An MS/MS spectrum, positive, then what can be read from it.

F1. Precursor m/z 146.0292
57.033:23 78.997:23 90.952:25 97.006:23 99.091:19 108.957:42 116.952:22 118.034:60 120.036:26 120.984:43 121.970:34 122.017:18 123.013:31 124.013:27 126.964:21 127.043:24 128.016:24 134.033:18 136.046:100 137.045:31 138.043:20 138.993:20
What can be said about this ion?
Precursor loses CO to 118.034. tR 36 s.

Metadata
Sample origin: Dictyotales
Instrument: UHPLC-ESI-MS qTof
Preparation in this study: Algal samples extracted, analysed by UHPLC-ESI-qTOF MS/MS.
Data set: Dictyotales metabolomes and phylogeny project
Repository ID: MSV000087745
